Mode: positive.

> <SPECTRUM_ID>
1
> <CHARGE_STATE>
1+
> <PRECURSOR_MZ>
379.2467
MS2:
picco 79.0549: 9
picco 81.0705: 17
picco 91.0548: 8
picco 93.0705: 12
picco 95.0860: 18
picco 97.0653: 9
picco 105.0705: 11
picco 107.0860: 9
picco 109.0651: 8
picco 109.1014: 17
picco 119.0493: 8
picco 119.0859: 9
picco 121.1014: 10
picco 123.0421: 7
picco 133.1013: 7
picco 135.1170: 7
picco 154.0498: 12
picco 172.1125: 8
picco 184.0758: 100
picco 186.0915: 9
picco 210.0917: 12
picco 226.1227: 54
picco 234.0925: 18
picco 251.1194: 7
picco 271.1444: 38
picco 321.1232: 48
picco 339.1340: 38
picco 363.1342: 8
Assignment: By mass alone: 172.1125 C12H14N+, 154.0498 C7H8NO3+, 135.1170 C10H15+, 133.1013 C10H13+, 121.1014 C9H13+, 119.0859 C9H11+, 109.1014 C8H13+, 109.0651 C7H9O+, 107.0860 C8H11+, 105.0705 C8H9+, 97.0653 C6H9O+, 95.0860 C7H11+, 93.0705 C7H9+, 91.0548 C7H7+, 81.0705 C6H9+, 79.0549 C6H7+. Eluted at 653 s.

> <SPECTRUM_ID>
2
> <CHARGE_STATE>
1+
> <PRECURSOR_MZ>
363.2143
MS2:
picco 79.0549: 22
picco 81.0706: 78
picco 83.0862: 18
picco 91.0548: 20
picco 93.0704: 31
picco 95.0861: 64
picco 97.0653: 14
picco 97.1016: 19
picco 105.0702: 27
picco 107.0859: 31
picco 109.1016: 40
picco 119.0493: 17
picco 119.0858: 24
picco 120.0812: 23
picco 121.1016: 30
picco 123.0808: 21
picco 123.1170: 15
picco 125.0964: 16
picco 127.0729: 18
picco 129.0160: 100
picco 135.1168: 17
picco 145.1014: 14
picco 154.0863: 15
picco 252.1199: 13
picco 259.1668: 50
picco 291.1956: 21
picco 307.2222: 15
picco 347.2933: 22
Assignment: Tentative formulas, best first: C19H32NaO5+ (score 0.13, explains 91%). By mass alone: 154.0863 C8H12NO2+, 145.1014 C11H13+, 135.1168 C10H15+, 125.0964 C8H13O+, 123.1170 C9H15+, 123.0808 C8H11O+, 121.1016 C9H13+, 120.0812 C8H10N+, 119.0858 C9H11+, 109.1016 C8H13+, 107.0859 C8H11+, 105.0702 C8H9+, 97.1016 C7H13+, 97.0653 C6H9O+, 95.0861 C7H11+, 93.0704 C7H9+, 91.0548 C7H7+, 83.0862 C6H11+, 81.0706 C6H9+, 79.0549 C6H7+. Often a marker: 120.0812 (phenylalanine immonium), 91.0548 (benzyl or tropylium); isomers are possible. Eluted at 659 s.

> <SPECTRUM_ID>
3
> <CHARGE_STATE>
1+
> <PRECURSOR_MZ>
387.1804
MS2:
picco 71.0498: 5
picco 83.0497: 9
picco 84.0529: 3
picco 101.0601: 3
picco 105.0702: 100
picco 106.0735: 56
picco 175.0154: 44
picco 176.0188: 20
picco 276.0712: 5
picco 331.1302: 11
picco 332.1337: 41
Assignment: C22H27O6+; most likely C22H26O6 as [M+H]+. No structure assigned. Much of the strong signal is not assigned to this ion. Eluted at 661 s.

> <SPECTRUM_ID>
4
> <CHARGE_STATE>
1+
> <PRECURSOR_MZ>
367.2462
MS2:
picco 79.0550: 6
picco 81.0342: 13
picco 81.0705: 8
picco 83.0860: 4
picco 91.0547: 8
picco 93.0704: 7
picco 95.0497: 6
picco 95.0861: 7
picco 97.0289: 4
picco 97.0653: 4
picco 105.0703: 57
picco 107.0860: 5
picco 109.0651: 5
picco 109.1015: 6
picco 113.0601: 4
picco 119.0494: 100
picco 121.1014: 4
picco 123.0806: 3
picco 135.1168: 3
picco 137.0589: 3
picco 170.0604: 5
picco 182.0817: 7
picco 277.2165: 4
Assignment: By mass alone: 109.1015 C8H13+, 109.0651 C7H9O+, 107.0860 C8H11+, 105.0703 C8H9+, 95.0861 C7H11+, 95.0497 C6H7O+, 93.0704 C7H9+, 91.0547 C7H7+, 81.0705 C6H9+. Eluted at 664 s.

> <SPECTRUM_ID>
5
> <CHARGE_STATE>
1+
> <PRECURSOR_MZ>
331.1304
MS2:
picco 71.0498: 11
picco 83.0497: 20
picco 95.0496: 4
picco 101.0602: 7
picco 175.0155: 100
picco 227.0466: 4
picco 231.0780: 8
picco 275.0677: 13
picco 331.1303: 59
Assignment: Tentative formulas, best first: C15H24O6P+ (score 0.63, explains 91%); C20H20NaO3+ (score 0.23, explains 91%). Top candidate: [M+H]+ of C15H23O6P. If C15H24O6P+: main product ions: 275.0677 C11H16O6P+, 231.0780 C10H16O4P+, 227.0466 C10H12O4P+, 175.0155 C6H8O4P+, 101.0602 C5H9O2+, 83.0497 C5H7O+, 71.0498 C4H7O+. Losses from the precursor: C4H8 to 275.0677. Eluted at 664 s.

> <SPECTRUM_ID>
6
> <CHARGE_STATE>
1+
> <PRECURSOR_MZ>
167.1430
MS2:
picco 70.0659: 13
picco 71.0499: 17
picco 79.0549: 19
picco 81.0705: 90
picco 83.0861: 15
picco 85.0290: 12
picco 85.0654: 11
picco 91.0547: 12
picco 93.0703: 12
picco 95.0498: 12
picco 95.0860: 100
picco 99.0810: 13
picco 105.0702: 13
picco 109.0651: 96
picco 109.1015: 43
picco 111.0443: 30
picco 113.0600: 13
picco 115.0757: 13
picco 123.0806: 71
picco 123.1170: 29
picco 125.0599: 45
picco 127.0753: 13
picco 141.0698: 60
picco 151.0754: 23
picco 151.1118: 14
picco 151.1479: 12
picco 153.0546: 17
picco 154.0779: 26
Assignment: Losses from the precursor: C5H8 to 99.0810. By mass alone: 151.1118 C10H15O+, 123.1170 C9H15+, 123.0806 C8H11O+, 109.1015 C8H13+, 109.0651 C7H9O+, 99.0810 C6H11O+, 95.0860 C7H11+, 95.0498 C6H7O+, 93.0703 C7H9+, 85.0654 C5H9O+, 83.0861 C6H11+, 81.0705 C6H9+. Eluted at 665 s.

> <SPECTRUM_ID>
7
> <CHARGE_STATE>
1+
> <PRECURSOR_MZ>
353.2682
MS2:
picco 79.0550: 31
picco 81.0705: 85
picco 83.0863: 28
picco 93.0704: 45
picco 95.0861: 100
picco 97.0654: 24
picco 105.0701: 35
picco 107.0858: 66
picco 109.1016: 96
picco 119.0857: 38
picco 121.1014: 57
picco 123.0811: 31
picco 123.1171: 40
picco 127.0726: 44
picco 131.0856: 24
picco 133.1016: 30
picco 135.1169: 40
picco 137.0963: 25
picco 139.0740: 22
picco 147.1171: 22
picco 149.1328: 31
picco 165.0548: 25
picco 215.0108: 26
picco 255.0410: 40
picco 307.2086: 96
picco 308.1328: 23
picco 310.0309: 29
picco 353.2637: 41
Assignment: By mass alone: 149.1328 C11H17+, 147.1171 C11H15+, 137.0963 C9H13O+, 135.1169 C10H15+, 133.1016 C10H13+, 131.0856 C10H11+, 123.1171 C9H15+, 123.0811 C8H11O+, 121.1014 C9H13+, 119.0857 C9H11+, 109.1016 C8H13+, 107.0858 C8H11+, 105.0701 C8H9+, 97.0654 C6H9O+, 95.0861 C7H11+, 93.0704 C7H9+, 81.0705 C6H9+. Eluted at 670 s.

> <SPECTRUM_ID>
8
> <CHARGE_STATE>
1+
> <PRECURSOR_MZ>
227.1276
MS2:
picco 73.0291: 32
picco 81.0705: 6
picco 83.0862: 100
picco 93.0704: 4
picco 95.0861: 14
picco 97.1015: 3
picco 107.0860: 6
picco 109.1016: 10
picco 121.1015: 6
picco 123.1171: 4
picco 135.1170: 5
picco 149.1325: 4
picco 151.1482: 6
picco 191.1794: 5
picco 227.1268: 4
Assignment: [M+H]+ of C12H18O4; a weak lead is 1,6-Bis(acryloyloxy)hexane, C=CC(=O)OCCCCCCOC(=O)C=C or something close to it. Eluted at 679 s.
Chance of each structure for C12H18O4 [M+H]+: 1,6-Bis(acryloyloxy)hexane, C=CC(=O)OCCCCCCOC(=O)C=C 44%; (3-methyl-5-prop-2-enoyloxypentyl) prop-2-enoate, C=CC(=O)OCCC(C)CCOC(=O)C=C 8%; 5-prop-2-enoyloxyhexyl prop-2-enoate, C=CC(=O)OCCCCC(C)OC(=O)C=C 4%; 2-prop-2-enoyloxyhexyl prop-2-enoate, C=CC(=O)OCC(CCCC)OC(=O)C=C 4%; other 40%
Peak assignments: 73.0291 = C3H5O2+ (C9H14O2 lost); 81.0705 = C6H9+ (C6H10O4 lost); 83.0862 = C6H11+ (C6H8O4 lost); 93.0704 = C7H9+ (C5H10O4 lost); 95.0861 = C7H11+ (C5H8O4 lost); 107.0860 = C8H11+ (C4H8O4 lost); 109.1016 = C8H13+ (C4H6O4 lost); 121.1015 = C9H13+ (C3H6O4 lost); 123.1171 = C9H15+ (C3H4O4 lost); 135.1170 = C10H15+ (C2H4O4 lost); 149.1325 = C11H17+ (CH2O4 lost); 227.1268 = C12H19O4+ precursor

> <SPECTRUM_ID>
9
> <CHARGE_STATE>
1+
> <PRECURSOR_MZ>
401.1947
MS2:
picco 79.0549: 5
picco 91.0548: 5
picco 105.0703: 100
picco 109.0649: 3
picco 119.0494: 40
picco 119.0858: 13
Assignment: C23H29O6+; most likely C23H28O6 as [M+H]+. No structure assigned. Eluted at 681 s.
Chance of each structure for C23H28O6 [M+H]+: CCc1ccc(C2OC3COC(c4ccc(C)cc4)OC3C(C(O)CO)O2)cc1 17%; CCc1ccc(C2OCC3OC(c4ccc(C)cc4)OC(C(O)CO)C3O2)cc1 13%; Cc1ccc(C2OCC3OC(c4ccc(C)c(C)c4)OC(C(O)CO)C3O2)cc1 10%; Cc1ccc(C2OC3COC(c4ccc(C)c(C)c4)OC3C(C(O)CO)O2)cc1 6%; other 54%
Peak assignments: 79.0549 = C6H7+; 91.0548 = C7H7+; 105.0703 = C8H9+; 119.0494 = C8H7O+; 119.0858 = C9H11+

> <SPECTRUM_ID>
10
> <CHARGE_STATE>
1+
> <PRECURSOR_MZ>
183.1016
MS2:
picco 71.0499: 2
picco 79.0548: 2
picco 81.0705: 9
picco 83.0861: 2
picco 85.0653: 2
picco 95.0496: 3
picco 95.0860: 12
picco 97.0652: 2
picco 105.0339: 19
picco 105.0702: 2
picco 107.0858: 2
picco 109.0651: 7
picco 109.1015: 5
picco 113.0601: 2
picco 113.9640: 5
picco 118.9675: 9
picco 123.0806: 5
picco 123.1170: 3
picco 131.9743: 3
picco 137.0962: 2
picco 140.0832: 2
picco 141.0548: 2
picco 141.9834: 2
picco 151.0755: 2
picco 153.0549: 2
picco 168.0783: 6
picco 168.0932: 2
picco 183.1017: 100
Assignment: C10H15O3+; most likely C10H14O3 as [M+H]+. No structure assigned. Eluted at 682 s.
Peak assignments: 71.0499 = C4H7O+ (C6H8O2 lost); 79.0548 = C6H7+ (C4H8O3 lost); 81.0705 = C6H9+ (C4H6O3 lost); 83.0861 = C6H11+ (C4H4O3 lost); 85.0653 = C5H9O+ (C5H6O2 lost); 95.0496 = C6H7O+ (C4H8O2 lost); 95.0860 = C7H11+ (C3H4O3 lost); 97.0652 = C6H9O+ (C4H6O2 lost); 105.0339 = C7H5O+ (C3H10O2 lost); 105.0702 = C8H9+ (C2H6O3 lost); 107.0858 = C8H11+ (C2H4O3 lost); 109.0651 = C7H9O+ (C3H6O2 lost); 109.1015 = C8H13+ (C2H2O3 lost); 113.0601 = C6H9O2+ (C4H6O lost); 123.0806 = C8H11O+ (C2H4O2 lost); 137.0962 = C9H13O+ (CH2O2 lost); 141.0548 = C7H9O3+ (C3H6 lost); 151.0755 = C9H11O2+ (CH4O lost); 153.0549 = C8H9O3+ (C2H6 lost); 168.0783 = C9H12O3+•; 183.1017 = C10H15O3+ precursor

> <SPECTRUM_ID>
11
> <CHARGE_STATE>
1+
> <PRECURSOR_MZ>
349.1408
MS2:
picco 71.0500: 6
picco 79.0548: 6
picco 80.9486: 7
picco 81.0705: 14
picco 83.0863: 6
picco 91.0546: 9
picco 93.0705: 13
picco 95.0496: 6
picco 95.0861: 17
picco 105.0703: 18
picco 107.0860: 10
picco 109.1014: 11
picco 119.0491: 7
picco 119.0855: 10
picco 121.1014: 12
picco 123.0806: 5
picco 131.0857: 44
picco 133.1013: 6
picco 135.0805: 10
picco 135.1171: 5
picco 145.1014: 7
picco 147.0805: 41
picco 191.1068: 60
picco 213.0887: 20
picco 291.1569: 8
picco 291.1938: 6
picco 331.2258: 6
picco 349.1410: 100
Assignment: C20H22NaO4+; most likely C20H22O4 as [M+Na]+. No structure assigned. Eluted at 685 s.
Peak assignments: 71.0500 = C4H7O+; 79.0548 = C6H7+; 81.0705 = C6H9+; 83.0863 = C6H11+; 91.0546 = C7H7+; 93.0705 = C7H9+; 95.0496 = C6H7O+; 95.0861 = C7H11+; 105.0703 = C8H9+; 107.0860 = C8H11+; 109.1014 = C8H13+; 119.0491 = C8H7O+; 119.0855 = C9H11+; 121.1014 = C9H13+; 123.0806 = C8H11O+; 131.0857 = C10H11+; 133.1013 = C10H13+; 135.0805 = C9H11O+; 135.1171 = C10H15+; 145.1014 = C11H13+; 147.0805 = C10H11O+; 191.1068 = C12H15O2+ (C8H7NaO2 lost); 213.0887 = C12H14NaO2+ (C8H8O2 lost); 349.1410 = C20H22NaO4+ precursor

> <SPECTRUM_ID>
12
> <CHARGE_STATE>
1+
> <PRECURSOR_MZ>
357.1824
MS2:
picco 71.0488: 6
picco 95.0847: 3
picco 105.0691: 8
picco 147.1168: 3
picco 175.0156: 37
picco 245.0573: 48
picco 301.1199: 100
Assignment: Tentative formulas, best first: C18H30O5P+ (score 0.65, explains 64%). Top candidate: [M+H]+ of C18H29O5P. If C18H30O5P+: assigned ions: 301.1199 C14H22O5P+, 245.0573 C10H14O5P+, 175.0156 C6H8O4P+, 71.0488 C4H7O+. Losses from the precursor: C4H8 to 301.1199. Eluted at 686 s.

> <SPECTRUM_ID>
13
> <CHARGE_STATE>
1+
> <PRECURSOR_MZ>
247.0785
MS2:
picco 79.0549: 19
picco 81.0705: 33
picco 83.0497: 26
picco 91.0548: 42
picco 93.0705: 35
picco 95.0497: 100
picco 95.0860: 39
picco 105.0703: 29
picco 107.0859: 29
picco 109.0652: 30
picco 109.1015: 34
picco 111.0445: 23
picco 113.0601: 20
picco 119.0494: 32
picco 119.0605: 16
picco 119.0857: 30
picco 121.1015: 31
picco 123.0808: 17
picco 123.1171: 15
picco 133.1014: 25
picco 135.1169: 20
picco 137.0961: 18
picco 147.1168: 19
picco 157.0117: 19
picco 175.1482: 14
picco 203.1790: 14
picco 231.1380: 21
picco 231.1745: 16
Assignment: Tentative formulas, best first: C14H15O2S+ (score 0.82, explains 96%); C8H16NaO7+ (score 0.11, explains 73%). If C14H15O2S+: main product ions: 147.1168 C11H15+, 133.1014 C10H13+, 123.0808 C8H11O+, 119.0857 C9H11+, 119.0494 C8H7O+, 113.0601 C6H9O2+, 111.0445 C6H7O2+, 109.0652 C7H9O+, 107.0859 C8H11+, 105.0703 C8H9+, 95.0860 C7H11+, 95.0497 C6H7O+, 93.0705 C7H9+, 91.0548 C7H7+, 83.0497 C5H7O+, 81.0705 C6H9+, 79.0549 C6H7+. Eluted at 687 s.

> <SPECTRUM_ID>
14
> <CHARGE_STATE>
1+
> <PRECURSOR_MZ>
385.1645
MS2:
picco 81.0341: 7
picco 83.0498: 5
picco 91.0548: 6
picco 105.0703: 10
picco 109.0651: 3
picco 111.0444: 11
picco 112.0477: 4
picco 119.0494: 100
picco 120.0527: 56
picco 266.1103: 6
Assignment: C22H25O6+; most likely C22H24O6 as [M+H]+. No structure assigned. Eluted at 688 s.
Peak assignments: 81.0341 = C5H5O+; 83.0498 = C5H7O+; 91.0548 = C7H7+; 105.0703 = C8H9+; 111.0444 = C6H7O2+; 119.0494 = C8H7O+

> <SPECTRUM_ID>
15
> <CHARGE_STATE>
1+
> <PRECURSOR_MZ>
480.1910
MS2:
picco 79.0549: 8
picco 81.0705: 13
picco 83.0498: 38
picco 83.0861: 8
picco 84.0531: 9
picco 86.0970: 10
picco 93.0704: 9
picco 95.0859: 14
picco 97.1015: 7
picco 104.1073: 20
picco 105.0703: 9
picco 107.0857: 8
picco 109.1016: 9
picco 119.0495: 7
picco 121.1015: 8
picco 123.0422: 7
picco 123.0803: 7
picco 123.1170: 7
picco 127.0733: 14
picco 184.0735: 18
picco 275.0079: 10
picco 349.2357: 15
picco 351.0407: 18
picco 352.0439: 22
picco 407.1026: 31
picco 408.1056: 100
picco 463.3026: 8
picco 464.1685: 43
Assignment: By mass alone: 123.1170 C9H15+, 123.0803 C8H11O+, 121.1015 C9H13+, 109.1016 C8H13+, 107.0857 C8H11+, 105.0703 C8H9+, 104.1073 C5H14NO+, 97.1015 C7H13+, 95.0859 C7H11+, 93.0704 C7H9+, 86.0970 C5H12N+, 83.0861 C6H11+, 83.0498 C5H7O+, 81.0705 C6H9+, 79.0549 C6H7+. Often a marker: 104.1073 (choline); isomers are possible. Eluted at 688 s.

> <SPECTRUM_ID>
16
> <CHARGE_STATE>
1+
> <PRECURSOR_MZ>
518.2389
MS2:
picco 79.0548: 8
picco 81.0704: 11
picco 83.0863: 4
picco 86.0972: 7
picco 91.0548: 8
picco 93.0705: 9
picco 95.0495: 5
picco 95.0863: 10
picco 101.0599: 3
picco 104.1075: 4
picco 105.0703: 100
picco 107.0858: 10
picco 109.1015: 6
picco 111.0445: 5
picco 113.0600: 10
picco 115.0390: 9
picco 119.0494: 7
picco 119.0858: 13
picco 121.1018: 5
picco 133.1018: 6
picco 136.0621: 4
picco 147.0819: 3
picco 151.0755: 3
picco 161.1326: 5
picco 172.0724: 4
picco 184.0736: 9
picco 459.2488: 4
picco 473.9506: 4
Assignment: Tentative formulas, best first: C27H36NO9+ (score 0.72, explains 91%). If C27H36NO9+: fragment formulas: 161.1326 C12H17+, 133.1018 C10H13+, 121.1018 C9H13+, 119.0858 C9H11+, 119.0494 C8H7O+, 115.0390 C5H7O3+, 113.0600 C6H9O2+, 111.0445 C6H7O2+, 109.1015 C8H13+, 107.0858 C8H11+, 105.0703 C8H9+, 95.0863 C7H11+, 95.0495 C6H7O+, 93.0705 C7H9+, 91.0548 C7H7+, 81.0704 C6H9+, 79.0548 C6H7+. Eluted at 690 s.

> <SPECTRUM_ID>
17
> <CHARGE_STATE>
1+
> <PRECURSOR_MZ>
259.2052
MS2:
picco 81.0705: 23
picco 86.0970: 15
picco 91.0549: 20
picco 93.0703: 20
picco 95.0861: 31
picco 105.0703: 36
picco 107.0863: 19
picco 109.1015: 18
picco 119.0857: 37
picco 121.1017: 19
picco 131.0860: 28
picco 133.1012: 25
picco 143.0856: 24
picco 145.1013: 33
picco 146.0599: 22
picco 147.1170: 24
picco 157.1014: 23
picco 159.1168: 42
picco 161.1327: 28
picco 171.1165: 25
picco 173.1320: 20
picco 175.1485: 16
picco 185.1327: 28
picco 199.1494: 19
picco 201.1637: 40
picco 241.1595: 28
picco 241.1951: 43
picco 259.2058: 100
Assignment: Losses from the precursor: H2O to 241.1951. By mass alone: 161.1327 C12H17+, 159.1168 C12H15+, 157.1014 C12H13+, 147.1170 C11H15+, 145.1013 C11H13+, 143.0856 C11H11+, 133.1012 C10H13+, 131.0860 C10H11+, 121.1017 C9H13+, 119.0857 C9H11+, 109.1015 C8H13+, 105.0703 C8H9+, 95.0861 C7H11+, 93.0703 C7H9+, 81.0705 C6H9+. Eluted at 691 s.

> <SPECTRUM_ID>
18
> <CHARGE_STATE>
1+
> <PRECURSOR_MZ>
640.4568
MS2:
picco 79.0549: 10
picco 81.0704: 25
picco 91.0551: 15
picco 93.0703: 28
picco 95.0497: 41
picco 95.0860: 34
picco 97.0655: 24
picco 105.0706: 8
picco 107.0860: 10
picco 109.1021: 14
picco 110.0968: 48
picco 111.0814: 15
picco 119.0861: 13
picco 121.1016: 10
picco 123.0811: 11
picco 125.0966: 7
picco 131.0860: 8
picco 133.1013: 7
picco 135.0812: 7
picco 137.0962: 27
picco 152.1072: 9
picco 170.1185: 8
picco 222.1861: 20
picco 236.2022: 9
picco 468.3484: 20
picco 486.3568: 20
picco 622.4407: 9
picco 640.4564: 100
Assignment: Ion formula probably C39H62NO6+. Eluted at 691 s.
Peak assignments: 79.0549 = C6H7+; 81.0704 = C6H9+; 91.0551 = C7H7+; 93.0703 = C7H9+; 95.0497 = C6H7O+; 95.0860 = C7H11+; 97.0655 = C6H9O+; 105.0706 = C8H9+; 107.0860 = C8H11+; 109.1021 = C8H13+; 110.0968 = C7H12N+; 111.0814 = C7H11O+; 119.0861 = C9H11+; 121.1016 = C9H13+; 123.0811 = C8H11O+; 125.0966 = C8H13O+; 131.0860 = C10H11+; 133.1013 = C10H13+; 135.0812 = C9H11O+; 137.0962 = C9H13O+; 152.1072 = C9H14NO+; 170.1185 = C9H16NO2+; 222.1861 = C14H24NO+; 236.2022 = C15H26NO+; 468.3484 = C30H46NO3+ (C9H16O3 lost); 640.4564 = C39H62NO6+ precursor

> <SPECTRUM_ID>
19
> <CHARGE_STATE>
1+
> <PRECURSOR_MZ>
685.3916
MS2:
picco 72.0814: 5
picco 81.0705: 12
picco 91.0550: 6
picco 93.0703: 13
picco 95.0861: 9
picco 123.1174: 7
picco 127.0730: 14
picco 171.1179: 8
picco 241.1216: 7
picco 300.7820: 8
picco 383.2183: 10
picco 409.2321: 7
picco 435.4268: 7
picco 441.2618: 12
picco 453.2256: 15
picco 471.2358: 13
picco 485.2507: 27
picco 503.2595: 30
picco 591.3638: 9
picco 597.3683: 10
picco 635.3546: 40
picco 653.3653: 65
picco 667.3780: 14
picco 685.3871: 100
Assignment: Losses from the precursor: CH4O to 653.3653. By mass alone: 123.1174 C9H15+, 95.0861 C7H11+, 93.0703 C7H9+, 81.0705 C6H9+, 72.0814 C4H10N+. Eluted at 694 s.

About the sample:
Listed for the study as a whole: Fungi, Bacteria, Eukaryota
Preparation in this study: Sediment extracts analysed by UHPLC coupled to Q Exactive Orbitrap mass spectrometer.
This injection: material: ocean sediment; method: UHPLC Q Exactive Orbitrap
Study: Ocean Sediments
